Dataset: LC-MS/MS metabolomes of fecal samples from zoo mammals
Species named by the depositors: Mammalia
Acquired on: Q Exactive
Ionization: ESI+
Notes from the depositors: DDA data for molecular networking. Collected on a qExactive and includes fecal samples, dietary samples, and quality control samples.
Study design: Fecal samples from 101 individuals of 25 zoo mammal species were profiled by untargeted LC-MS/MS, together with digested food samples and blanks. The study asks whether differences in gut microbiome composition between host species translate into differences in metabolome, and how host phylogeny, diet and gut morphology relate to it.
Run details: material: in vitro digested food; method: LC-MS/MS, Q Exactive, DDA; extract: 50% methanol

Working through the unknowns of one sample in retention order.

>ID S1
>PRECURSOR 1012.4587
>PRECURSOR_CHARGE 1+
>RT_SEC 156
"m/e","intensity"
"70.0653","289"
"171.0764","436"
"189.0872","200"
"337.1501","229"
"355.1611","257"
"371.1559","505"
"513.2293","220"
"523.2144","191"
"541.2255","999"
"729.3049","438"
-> By mass alone: 171.0764 C7H11N2O3+, 70.0653 C4H8N+. Commonly read as 70.0653 (proline immonium), though other structures fit. No confident formula. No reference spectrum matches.

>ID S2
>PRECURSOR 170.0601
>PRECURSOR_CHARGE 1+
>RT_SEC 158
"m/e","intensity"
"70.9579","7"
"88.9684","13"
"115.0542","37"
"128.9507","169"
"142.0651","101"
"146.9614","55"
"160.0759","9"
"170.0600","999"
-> Tentatively Indoleacrylic acid, O=C(O)C=Cc1c[nH]c2ccccc12 (C11H9NO2, [M+H-H2O]+).

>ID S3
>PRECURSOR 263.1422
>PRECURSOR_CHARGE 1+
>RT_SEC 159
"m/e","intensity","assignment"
"69.0701","41","C5H9+ (loss of C6H14N2O3S)"
"70.0652","46","C4H8N+ (loss of C7H15NO3S)"
"86.0964","999","C5H12N+ (loss of C6H11NO3S)"
"144.0808","110","C10H10N+ (loss of CH13NO3S)"
"150.0585","91","C5H12NO2S+ (loss of C6H11NO)"
"159.0917","118","C10H11N2+ (loss of CH12O3S)"
"170.0600","42",""
"245.0922","75",""
-> Likely Leu-met, CSCCC(NC(=O)C(N)CC(C)C)C(=O)O or a close isomer (C11H22N2O3S, [M+H]+). Likely class: Carboxylic acids and derivatives.
Ranked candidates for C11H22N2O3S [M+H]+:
- Leu-met, CSCCC(NC(=O)C(N)CC(C)C)C(=O)O (0.39)
- H-Ile-Met-OH, CCC(C)C(N)C(=O)NC(CCSC)C(=O)O (0.06)
- something else (0.55)
